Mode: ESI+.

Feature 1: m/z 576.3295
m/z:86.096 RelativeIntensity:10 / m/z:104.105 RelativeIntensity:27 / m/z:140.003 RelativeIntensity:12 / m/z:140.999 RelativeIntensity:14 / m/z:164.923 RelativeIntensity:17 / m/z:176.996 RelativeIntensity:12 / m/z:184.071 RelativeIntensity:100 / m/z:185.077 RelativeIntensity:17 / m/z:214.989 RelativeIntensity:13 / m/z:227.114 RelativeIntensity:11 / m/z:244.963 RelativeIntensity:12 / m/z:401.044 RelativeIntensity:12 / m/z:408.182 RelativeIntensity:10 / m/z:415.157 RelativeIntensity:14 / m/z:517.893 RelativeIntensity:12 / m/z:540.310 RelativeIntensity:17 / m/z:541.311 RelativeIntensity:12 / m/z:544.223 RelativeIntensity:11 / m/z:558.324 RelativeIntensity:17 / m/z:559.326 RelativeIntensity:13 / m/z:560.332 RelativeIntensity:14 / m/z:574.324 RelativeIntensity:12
Tentative composition C28H51NO9P+. Eluted at 4.6 min.

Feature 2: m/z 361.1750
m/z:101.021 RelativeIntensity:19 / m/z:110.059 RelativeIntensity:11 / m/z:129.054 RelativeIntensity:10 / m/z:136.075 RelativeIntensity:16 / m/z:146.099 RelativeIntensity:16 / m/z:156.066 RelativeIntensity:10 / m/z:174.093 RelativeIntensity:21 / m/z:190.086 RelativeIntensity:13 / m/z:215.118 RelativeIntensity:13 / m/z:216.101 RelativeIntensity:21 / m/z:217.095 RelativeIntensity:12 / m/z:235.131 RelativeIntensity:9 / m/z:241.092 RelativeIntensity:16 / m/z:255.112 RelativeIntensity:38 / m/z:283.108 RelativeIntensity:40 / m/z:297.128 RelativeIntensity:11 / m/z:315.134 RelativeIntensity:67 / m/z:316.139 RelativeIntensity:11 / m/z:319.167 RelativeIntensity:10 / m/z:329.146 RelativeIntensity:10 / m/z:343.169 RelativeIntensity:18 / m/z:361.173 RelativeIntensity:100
Composition C19H25N2O5+; not identified further. A better scan would help confirm this. Eluted at 4.7 min.

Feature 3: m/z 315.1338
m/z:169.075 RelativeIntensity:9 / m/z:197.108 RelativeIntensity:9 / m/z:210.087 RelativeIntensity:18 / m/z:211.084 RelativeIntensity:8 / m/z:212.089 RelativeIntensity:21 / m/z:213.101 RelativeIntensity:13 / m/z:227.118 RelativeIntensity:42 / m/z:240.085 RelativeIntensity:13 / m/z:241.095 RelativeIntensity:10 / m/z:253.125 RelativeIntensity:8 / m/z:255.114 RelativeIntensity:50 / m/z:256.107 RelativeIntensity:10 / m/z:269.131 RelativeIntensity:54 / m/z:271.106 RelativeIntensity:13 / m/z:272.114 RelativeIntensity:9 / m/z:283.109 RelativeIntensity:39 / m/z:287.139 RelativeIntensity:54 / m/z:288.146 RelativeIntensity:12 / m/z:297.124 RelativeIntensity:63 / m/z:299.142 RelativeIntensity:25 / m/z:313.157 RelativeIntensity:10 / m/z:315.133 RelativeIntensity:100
Likely formula C17H18N2O4 ([M+H]+, ion C17H19N2O4+). Eluted at 4.2 min.

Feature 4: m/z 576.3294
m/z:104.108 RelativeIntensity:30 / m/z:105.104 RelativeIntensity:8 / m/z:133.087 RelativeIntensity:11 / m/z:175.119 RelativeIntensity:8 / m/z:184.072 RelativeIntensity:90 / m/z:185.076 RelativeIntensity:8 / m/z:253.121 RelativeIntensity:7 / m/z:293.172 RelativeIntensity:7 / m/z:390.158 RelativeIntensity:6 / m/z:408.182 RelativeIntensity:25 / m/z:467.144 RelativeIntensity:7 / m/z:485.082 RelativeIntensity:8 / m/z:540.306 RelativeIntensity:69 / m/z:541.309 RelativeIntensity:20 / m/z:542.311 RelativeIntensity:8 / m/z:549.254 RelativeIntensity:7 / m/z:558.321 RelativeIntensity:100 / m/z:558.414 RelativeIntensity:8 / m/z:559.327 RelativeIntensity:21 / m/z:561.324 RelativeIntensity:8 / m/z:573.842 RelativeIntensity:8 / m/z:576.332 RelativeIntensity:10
Composition C28H51NO9P+; not identified further. A better scan would help confirm this. Eluted at 4.7 min.

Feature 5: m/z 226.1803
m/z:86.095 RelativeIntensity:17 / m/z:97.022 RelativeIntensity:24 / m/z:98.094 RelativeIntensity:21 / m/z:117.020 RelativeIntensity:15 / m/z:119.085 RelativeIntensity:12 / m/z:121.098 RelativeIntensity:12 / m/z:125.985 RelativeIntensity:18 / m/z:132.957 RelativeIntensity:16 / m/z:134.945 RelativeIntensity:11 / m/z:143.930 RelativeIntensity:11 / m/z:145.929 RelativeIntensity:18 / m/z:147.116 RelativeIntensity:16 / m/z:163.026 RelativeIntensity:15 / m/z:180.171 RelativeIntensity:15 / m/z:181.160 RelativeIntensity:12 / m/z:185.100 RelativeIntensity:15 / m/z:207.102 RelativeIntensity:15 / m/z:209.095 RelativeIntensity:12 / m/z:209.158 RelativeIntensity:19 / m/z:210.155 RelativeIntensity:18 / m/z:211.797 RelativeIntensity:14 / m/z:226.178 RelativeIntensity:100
Tentative composition C13H24NO2+. Eluted at 4.4 min.

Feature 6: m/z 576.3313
m/z:86.098 RelativeIntensity:6 / m/z:104.105 RelativeIntensity:28 / m/z:148.119 RelativeIntensity:7 / m/z:181.030 RelativeIntensity:6 / m/z:184.073 RelativeIntensity:100 annotation:C5H15NO4P+ / m/z:205.082 RelativeIntensity:6 / m/z:206.147 RelativeIntensity:9 / m/z:213.059 RelativeIntensity:6 / m/z:229.090 RelativeIntensity:6 / m/z:231.057 RelativeIntensity:7 / m/z:258.109 RelativeIntensity:6 annotation:C8H21NO6P+ / m/z:301.125 RelativeIntensity:9 / m/z:385.305 RelativeIntensity:7 / m/z:454.176 RelativeIntensity:6 / m/z:458.525 RelativeIntensity:9 / m/z:473.986 RelativeIntensity:7 / m/z:540.304 RelativeIntensity:23 annotation:C28H47NO7P+ loss of 2 H2O / m/z:541.313 RelativeIntensity:20 annotation:C28H48NO7P+• / m/z:558.308 RelativeIntensity:36 / m/z:559.331 RelativeIntensity:33 / m/z:560.311 RelativeIntensity:7 / m/z:576.337 RelativeIntensity:7
Composition C28H51NO9P+; not identified further. A better scan would help confirm this. (p = 0.94). Eluted at 4.7 min.

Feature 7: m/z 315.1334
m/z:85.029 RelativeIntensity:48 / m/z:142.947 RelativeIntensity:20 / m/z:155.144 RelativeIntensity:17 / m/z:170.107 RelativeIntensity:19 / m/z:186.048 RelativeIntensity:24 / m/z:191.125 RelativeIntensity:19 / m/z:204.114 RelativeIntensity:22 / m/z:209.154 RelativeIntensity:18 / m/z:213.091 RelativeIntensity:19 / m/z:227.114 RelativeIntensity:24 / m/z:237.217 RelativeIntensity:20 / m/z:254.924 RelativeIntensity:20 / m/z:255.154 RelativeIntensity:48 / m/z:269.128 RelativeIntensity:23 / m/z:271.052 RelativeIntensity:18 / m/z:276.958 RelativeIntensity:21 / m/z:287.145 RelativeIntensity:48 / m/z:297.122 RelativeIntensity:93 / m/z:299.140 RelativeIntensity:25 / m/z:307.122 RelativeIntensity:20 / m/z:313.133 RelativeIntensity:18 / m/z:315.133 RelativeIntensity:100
Likely formula C17H18N2O4 ([M+H]+, ion C17H19N2O4+). Eluted at 4.2 min.

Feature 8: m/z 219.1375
m/z:91.050 RelativeIntensity:3 / m/z:110.104 RelativeIntensity:4 / m/z:115.051 RelativeIntensity:7 / m/z:117.067 RelativeIntensity:10 / m/z:118.073 RelativeIntensity:4 / m/z:119.081 RelativeIntensity:4 / m/z:121.064 RelativeIntensity:14 annotation:C8H9O+ loss of C6H10O / m/z:122.068 RelativeIntensity:3 / m/z:130.080 RelativeIntensity:3 / m/z:145.092 RelativeIntensity:3 / m/z:155.073 RelativeIntensity:3 / m/z:159.065 RelativeIntensity:3 / m/z:159.116 RelativeIntensity:100 annotation:C12H15+ loss of C2H4O2 / m/z:160.120 RelativeIntensity:2 / m/z:176.932 RelativeIntensity:4 / m/z:177.092 RelativeIntensity:43 / m/z:178.091 RelativeIntensity:12 / m/z:180.947 RelativeIntensity:3 / m/z:191.101 RelativeIntensity:4 / m/z:194.997 RelativeIntensity:3 / m/z:213.978 RelativeIntensity:3 / m/z:219.141 RelativeIntensity:30
Tentative composition C14H19O2+. The call may need more than this one scan. (p = 0.65). Eluted at 4.6 min.

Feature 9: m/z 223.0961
m/z:102.931 RelativeIntensity:2 / m/z:117.068 RelativeIntensity:4 / m/z:121.029 RelativeIntensity:4 / m/z:123.080 RelativeIntensity:2 / m/z:135.042 RelativeIntensity:2 / m/z:139.039 RelativeIntensity:10 annotation:C7H7O3+ loss of C5H8O / m/z:151.112 RelativeIntensity:2 / m/z:152.050 RelativeIntensity:1 / m/z:152.084 RelativeIntensity:2 / m/z:153.053 RelativeIntensity:3 / m/z:163.077 RelativeIntensity:9 / m/z:163.142 RelativeIntensity:2 / m/z:164.073 RelativeIntensity:2 / m/z:177.157 RelativeIntensity:1 / m/z:181.085 RelativeIntensity:100 annotation:C10H13O3+ loss of C2H2O / m/z:182.088 RelativeIntensity:16 / m/z:183.094 RelativeIntensity:2 / m/z:190.116 RelativeIntensity:2 / m/z:190.998 RelativeIntensity:2 / m/z:191.051 RelativeIntensity:2 / m/z:198.976 RelativeIntensity:2 / m/z:223.099 RelativeIntensity:6
Composition C12H15O4+; not identified further. A better scan would help confirm this. (p = 0.98). Eluted at 4.5 min.
Possible structures for C12H16O5 [M+H-H2O]+ (probability): CMPF, CCCc1oc(CCC(=O)O)c(C(=O)O)c1C (30%); other (70%)

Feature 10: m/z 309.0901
m/z:82.946 RelativeIntensity:3 / m/z:136.929 RelativeIntensity:2 / m/z:164.901 RelativeIntensity:3 / m/z:165.052 RelativeIntensity:2 / m/z:199.026 RelativeIntensity:4 / m/z:205.075 RelativeIntensity:16 annotation:C14H9N2+ loss of C3H5ClN2 / m/z:206.023 RelativeIntensity:2 / m/z:215.055 RelativeIntensity:3 / m/z:216.032 RelativeIntensity:3 annotation:C11H7ClN3+ loss of C6H7N / m/z:216.068 RelativeIntensity:4 annotation:C15H8N2+• / m/z:219.103 RelativeIntensity:6 annotation:C16H13N+• / m/z:228.051 RelativeIntensity:3 / m/z:238.180 RelativeIntensity:3 / m/z:250.039 RelativeIntensity:2 / m/z:252.762 RelativeIntensity:3 / m/z:253.030 RelativeIntensity:3 / m/z:265.018 RelativeIntensity:3 / m/z:274.121 RelativeIntensity:9 annotation:C17H14N4+• / m/z:281.070 RelativeIntensity:28 annotation:C16H12ClN3+• / m/z:282.077 RelativeIntensity:3 annotation:C16H13ClN3+ loss of HCN / m/z:282.138 RelativeIntensity:2 / m/z:309.089 RelativeIntensity:100 annotation:precursor
[M+H]+ of C17H13ClN4; best candidate, uncertain: alprazolam, Cc1nnc2n1-c1ccc(Cl)cc1C(c1ccccc1)=NC2. (p = 0.56). Eluted at 4.5 min.
Possible structures for C17H13ClN4 [M+H]+ (probability): alprazolam, Cc1nnc2n1-c1ccc(Cl)cc1C(c1ccccc1)=NC2 (56%); Cc1nnc2n1-c1ccccc1C(c1ccc(Cl)cc1)=NC2 (3%); other (41%)

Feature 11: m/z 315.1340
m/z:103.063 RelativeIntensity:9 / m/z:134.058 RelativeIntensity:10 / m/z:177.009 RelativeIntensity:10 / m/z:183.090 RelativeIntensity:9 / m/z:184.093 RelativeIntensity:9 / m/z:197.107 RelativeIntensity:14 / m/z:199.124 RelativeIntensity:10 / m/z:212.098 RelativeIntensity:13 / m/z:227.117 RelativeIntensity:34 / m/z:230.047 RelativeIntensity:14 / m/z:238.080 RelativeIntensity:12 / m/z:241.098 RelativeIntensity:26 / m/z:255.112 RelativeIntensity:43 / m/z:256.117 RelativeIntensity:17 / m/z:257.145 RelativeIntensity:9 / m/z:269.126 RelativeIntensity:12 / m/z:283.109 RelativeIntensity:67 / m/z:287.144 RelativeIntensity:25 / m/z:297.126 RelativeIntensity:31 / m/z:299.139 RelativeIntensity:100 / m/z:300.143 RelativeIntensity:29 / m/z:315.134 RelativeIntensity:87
Likely formula C17H18N2O4 ([M+H]+, ion C17H19N2O4+). Eluted at 4.2 min.

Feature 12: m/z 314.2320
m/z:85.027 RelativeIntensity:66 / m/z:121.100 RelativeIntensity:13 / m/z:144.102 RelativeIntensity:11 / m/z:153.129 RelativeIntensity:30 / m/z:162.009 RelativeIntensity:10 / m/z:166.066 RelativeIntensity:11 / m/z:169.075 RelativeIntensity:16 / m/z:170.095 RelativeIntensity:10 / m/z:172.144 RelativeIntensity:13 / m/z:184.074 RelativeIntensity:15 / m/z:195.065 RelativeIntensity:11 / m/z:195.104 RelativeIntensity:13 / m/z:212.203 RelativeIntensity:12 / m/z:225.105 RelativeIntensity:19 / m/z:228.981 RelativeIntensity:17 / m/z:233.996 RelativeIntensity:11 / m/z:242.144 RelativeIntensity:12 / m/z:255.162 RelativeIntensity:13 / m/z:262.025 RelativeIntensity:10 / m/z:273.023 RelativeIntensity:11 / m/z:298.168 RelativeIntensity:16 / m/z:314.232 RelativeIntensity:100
Tentative composition C17H32NO4+. Eluted at 4.3 min.

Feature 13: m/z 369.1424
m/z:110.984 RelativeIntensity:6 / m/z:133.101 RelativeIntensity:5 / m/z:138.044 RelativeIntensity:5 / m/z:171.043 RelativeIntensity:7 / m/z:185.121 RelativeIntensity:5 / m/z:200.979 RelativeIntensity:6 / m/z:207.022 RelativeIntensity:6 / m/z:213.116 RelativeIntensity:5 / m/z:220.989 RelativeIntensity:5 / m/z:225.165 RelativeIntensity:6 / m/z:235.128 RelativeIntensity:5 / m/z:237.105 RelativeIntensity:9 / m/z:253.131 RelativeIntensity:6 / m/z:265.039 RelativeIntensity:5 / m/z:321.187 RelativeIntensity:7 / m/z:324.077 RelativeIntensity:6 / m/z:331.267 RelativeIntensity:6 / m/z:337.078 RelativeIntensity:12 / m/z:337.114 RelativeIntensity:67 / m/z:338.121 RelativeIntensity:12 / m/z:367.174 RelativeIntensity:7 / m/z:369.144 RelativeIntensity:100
Precursor loses CH4O to 337.114. Fragments with one fitting formula: 133.101 C10H13+. No confident formula. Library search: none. Eluted at 4.2 min.

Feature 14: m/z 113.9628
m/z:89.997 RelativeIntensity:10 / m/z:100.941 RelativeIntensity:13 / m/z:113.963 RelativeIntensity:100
Reads as iron adduct ion (FeC2H4NO+). A better scan would help confirm this. (p = 0.89). Eluted at 4.6 min.

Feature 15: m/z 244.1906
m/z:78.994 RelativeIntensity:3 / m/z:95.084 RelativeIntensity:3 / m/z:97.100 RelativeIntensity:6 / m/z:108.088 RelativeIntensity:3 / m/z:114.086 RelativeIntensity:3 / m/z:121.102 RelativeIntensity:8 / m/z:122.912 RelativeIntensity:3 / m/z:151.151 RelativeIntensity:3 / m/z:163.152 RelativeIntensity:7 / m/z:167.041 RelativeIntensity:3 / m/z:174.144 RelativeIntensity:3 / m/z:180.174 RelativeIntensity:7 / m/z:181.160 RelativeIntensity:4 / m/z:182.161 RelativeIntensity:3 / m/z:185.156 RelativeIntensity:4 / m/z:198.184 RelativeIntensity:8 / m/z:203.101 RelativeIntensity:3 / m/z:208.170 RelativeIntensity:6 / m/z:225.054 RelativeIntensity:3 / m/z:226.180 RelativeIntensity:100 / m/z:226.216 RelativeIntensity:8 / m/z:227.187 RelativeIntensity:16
Composition C13H26NO3+; not identified further. A better scan would help confirm this. Eluted at 4.4 min.

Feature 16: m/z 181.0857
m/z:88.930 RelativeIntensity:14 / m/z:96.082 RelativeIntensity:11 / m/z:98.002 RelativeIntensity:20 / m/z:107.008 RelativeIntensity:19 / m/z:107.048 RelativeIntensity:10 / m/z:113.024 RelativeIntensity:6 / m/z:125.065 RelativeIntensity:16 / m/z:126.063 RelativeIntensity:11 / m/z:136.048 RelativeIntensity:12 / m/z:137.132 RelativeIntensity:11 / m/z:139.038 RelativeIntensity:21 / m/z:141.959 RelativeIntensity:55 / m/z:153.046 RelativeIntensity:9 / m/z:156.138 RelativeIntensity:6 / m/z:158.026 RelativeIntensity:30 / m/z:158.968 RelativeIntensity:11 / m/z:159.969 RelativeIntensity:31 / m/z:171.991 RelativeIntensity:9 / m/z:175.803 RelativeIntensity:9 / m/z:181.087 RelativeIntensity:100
Precursor loses C3H6 to 139.038, C5H8 to 113.024. Fragments with one fitting formula: 139.038 C7H7O3+, 107.048 C7H7O+. No confident formula. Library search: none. Eluted at 4.5 min.

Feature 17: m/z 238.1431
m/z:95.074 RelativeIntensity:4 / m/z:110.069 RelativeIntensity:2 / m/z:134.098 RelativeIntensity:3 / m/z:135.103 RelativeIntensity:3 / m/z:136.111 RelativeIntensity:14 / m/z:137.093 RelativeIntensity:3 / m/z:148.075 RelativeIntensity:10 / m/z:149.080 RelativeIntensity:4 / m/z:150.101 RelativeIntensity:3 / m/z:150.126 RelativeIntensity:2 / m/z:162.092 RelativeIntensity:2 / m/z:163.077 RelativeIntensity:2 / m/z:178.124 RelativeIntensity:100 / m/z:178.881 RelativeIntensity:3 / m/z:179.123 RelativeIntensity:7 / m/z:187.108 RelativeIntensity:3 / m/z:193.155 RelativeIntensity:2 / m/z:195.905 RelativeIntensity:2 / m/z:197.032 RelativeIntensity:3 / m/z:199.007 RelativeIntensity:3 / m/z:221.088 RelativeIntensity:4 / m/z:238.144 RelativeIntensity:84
Composition C13H20NO3+; not identified further. A better scan would help confirm this. Eluted at 4.8 min.

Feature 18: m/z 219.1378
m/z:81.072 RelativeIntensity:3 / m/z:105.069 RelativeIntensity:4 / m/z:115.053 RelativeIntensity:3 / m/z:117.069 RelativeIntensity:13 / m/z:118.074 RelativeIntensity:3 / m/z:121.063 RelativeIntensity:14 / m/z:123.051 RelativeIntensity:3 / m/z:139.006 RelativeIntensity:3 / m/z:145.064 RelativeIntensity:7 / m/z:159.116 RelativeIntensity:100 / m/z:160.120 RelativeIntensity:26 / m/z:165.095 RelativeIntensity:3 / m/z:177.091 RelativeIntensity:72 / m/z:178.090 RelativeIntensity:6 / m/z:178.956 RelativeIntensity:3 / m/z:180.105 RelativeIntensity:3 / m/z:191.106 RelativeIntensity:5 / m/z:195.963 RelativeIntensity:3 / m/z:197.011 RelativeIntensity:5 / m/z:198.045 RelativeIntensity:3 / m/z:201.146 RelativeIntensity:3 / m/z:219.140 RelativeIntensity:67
Precursor loses C3H6 to 177.091, C2H4O2 to 159.116. Fragments with one fitting formula: 159.116 C12H15+, 117.069 C9H9+. No confident formula. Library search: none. Eluted at 4.6 min.

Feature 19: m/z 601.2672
m/z:212.131 RelativeIntensity:5 / m/z:224.087 RelativeIntensity:5 annotation:C6H14N3O6+ / m/z:224.106 RelativeIntensity:4 annotation:C15H14NO+ / m/z:225.093 RelativeIntensity:8 / m/z:238.115 RelativeIntensity:7 / m/z:240.122 RelativeIntensity:7 annotation:C12H18NO4+ / m/z:243.112 RelativeIntensity:13 annotation:C14H15N2O2+ / m/z:255.105 RelativeIntensity:6 / m/z:267.116 RelativeIntensity:9 annotation:C21H15+ / m/z:269.130 RelativeIntensity:7 / m/z:270.100 RelativeIntensity:5 / m/z:271.147 RelativeIntensity:7 annotation:C21H19+ / m/z:272.145 RelativeIntensity:6 / m/z:285.124 RelativeIntensity:21 annotation:C19H15N3+• / m/z:297.125 RelativeIntensity:16 annotation:C22H17O+ / m/z:299.140 RelativeIntensity:100 annotation:C20H17N3+• / m/z:300.142 RelativeIntensity:20 / m/z:301.131 RelativeIntensity:9 annotation:C20H17N2O+ / m/z:302.160 RelativeIntensity:5 / m/z:303.132 RelativeIntensity:20 annotation:C16H19N2O4+ / m/z:583.253 RelativeIntensity:18 annotation:C33H35N4O6+ loss of H2O / m/z:601.268 RelativeIntensity:46 annotation:precursor
Tentative composition C33H37N4O7+. A better scan would help confirm this. (p = 0.74). Eluted at 4.4 min.

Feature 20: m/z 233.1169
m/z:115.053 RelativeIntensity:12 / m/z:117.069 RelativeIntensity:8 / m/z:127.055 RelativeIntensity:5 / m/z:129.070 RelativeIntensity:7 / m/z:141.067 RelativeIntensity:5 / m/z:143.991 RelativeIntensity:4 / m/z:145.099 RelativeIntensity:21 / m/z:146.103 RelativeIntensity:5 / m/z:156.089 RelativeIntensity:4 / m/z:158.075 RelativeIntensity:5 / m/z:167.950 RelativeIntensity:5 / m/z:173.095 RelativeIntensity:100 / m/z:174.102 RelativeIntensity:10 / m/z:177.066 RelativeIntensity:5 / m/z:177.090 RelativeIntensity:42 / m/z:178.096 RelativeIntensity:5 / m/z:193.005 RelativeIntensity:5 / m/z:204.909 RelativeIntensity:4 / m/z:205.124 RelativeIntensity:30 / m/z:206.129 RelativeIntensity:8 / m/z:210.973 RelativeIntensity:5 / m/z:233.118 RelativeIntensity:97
Precursor loses C2H4O2 to 173.095. Tentative formulas, best first: C14H17O3+, score 0.69. Under C14H17O3+: fragment formulas: 177.090 C11H13O2+, 173.095 C12H13O+, 145.099 C11H13+, 129.070 C10H9+, 117.069 C9H9+, 115.053 C9H7+. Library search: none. Eluted at 4.7 min.

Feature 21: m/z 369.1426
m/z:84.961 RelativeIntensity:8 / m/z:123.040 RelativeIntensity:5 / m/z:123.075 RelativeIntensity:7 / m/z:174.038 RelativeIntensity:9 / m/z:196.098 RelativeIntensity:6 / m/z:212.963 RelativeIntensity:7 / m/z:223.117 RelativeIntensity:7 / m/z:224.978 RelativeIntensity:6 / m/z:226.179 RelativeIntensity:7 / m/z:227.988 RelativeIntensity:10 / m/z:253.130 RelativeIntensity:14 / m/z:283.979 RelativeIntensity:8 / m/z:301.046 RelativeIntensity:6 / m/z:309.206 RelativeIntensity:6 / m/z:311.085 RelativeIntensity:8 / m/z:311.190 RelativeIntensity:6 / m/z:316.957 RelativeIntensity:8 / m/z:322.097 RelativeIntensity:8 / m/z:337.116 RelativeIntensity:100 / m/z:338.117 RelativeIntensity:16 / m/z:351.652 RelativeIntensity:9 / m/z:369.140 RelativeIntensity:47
Tentative composition C18H22N2NaO5+. This ion alone may not settle the call. Eluted at 4.2 min.

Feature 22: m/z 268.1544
m/z:117.070 RelativeIntensity:27 / m/z:119.083 RelativeIntensity:12 / m/z:133.027 RelativeIntensity:9 annotation:C8H5O2+ loss of C6H17NO2 / m/z:138.957 RelativeIntensity:9 / m/z:145.101 RelativeIntensity:35 annotation:C11H13+ loss of C3H9NO4 / m/z:173.095 RelativeIntensity:61 annotation:C12H13O+ loss of C2H9NO3 / m/z:174.103 RelativeIntensity:6 / m/z:177.090 RelativeIntensity:36 annotation:C11H13O2+ loss of C3H9NO2 / m/z:179.074 RelativeIntensity:10 / m/z:179.099 RelativeIntensity:8 / m/z:185.084 RelativeIntensity:6 / m/z:186.020 RelativeIntensity:7 / m/z:191.108 RelativeIntensity:9 / m/z:205.121 RelativeIntensity:54 annotation:C13H17O2+ loss of CH5NO2 / m/z:207.098 RelativeIntensity:9 / m/z:233.118 RelativeIntensity:100 / m/z:234.089 RelativeIntensity:10 / m/z:234.121 RelativeIntensity:12 / m/z:241.076 RelativeIntensity:7 / m/z:251.135 RelativeIntensity:9 / m/z:259.025 RelativeIntensity:8 / m/z:268.153 RelativeIntensity:12 annotation:precursor
Tentative composition C14H22NO4+. A better scan would help confirm this. (p = 0.87). Eluted at 4.7 min.

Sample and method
Species: Homo sapiens
Acquired on: maXis 4G
Preparation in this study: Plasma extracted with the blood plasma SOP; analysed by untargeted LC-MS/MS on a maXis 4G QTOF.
Material: blood plasma
Clinical group: liver cirrhosis
Title: Nobel twin study blood plasma
Keywords: blood, serum, twins, NAFLD, Cirrhosis
MassIVE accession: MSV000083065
